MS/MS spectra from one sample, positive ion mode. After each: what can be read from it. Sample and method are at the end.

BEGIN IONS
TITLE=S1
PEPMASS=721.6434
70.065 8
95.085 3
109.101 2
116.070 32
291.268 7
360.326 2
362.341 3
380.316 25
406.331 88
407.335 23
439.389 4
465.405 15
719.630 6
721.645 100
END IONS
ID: Fragments with one fitting formula: 116.070 C5H10NO2+, 70.065 C4H8N+. Elutes at 22.6 min.

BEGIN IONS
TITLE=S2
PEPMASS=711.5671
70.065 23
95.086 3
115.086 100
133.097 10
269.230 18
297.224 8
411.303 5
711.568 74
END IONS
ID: Tentative composition C44H75N2O5+. Elutes at 23.6 min.
Fragment ions: 70.065: C4H8N+ | 115.086: C5H11N2O+ | 133.097: C5H13N2O2+ | 711.568: C44H75N2O5+ precursor

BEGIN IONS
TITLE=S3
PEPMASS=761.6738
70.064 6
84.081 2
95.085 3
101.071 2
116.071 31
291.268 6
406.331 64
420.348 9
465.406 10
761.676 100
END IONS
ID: Fragments with one fitting formula: 116.071 C5H10NO2+, 70.064 C4H8N+. Elutes at 23.6 min.

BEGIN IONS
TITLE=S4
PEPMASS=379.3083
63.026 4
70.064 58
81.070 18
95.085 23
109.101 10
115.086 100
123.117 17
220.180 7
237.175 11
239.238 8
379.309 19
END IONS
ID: Fragments with one fitting formula: 123.117 C9H15+, 115.086 C5H11N2O+, 109.101 C8H13+, 95.085 C7H11+, 81.070 C6H9+, 70.064 C4H8N+. Elutes at 22.4 min.

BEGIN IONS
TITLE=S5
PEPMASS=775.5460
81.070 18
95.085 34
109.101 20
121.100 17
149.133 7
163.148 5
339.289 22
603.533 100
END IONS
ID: Tentative composition C42H80O10P+. Elutes at 23.7 min.
Fragment ions: 81.070: C6H9+ | 95.085: C7H11+ | 109.101: C8H13+ | 121.100: C9H13+ | 149.133: C11H17+ | 163.148: C12H19+ | 339.289: C21H39O3+ | 603.533: C39H71O4+

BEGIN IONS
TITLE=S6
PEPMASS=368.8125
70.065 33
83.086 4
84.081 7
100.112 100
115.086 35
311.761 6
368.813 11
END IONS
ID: Fragments with one fitting formula: 115.086 C5H11N2O+, 100.112 C6H14N+, 84.081 C5H10N+, 70.065 C4H8N+. Elutes at 23.8 min.

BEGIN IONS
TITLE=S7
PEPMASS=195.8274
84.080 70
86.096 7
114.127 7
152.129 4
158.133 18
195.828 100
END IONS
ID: Unknown. Elutes at 23.8 min.

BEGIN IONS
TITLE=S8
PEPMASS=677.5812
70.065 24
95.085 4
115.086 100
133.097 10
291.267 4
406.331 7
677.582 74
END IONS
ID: [M+H]+ of C41H76N2O5; a weak lead is CCCCCC=CCC=CCCCCCCCCCC(=O)OC(CCCCCCCC)CCCCCCC(=O)NC(CCCN)C(=O)O or something close to it. Elutes at 23.9 min.
Chance of each structure for C41H76N2O5 [M+H]+: CCCCCCCCC=CCCCCCCCC(=O)OC(C=CCCCCCCCC)CCCCCCC(=O)NC(CCCN)C(=O)O: 0.18 | CCCCCC=CCC=CCCCCCCCC(=O)OC(CCCCCCCCC)CCCCCCCC(=O)NC(CCCN)C(=O)O: 0.06 | CCCCCC=CCC=CCCCCCCCCCC(=O)OC(CCCCCCCC)CCCCCCC(=O)NC(CCCN)C(=O)O: 0.04 | CCCCCCC=CCC=CCCCCCCCC(=O)OC(CCCCCCCC)CCCCCCCC(=O)NC(CCCN)C(=O)O: 0.04 | CCCCCCC=CCC=CCCCCCCCCCC(=O)OC(CCCCCCC)CCCCCCC(=O)NC(CCCN)C(=O)O: 0.04 | none of these: 0.64
Fragment ions: 70.065: C4H8N+ | 95.085: C7H11+ | 115.086: C5H11N2O+ | 133.097: C5H13N2O2+ | 291.267: C20H35O+ | 406.331: C25H44NO3+ | 677.582: C41H77N2O5+ precursor

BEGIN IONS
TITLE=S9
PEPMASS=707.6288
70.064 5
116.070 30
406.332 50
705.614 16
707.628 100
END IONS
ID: C43H83N2O5+; most likely C43H79NO5 as [M+NH4]+. No structure assigned. Class: Carboxylic acids and derivatives. Elutes at 22.6 min.
Chance of each structure for C43H79NO5 [M+NH4]+: CCCCCCCCC=CCCCCCCCC(=O)OC(CCCCCCCC=CCCCCCCCC)CC(=O)NC(C(=O)O)C(C)C: 0.24 | none of these: 0.76
Fragment ions: 70.064: C4H8N+ | 116.070: C5H10NO2+ | 406.332: C25H44NO3+ | 707.628: C43H83N2O5+ precursor

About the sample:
Organism or sample type: Ruegeria
MS platform: impact II
Study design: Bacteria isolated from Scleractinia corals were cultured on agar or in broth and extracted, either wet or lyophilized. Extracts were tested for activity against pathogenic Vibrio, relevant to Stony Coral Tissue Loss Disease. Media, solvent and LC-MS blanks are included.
Strain: Ofav3-42
Medium: agar
Extract: Lyophilized
Dataset: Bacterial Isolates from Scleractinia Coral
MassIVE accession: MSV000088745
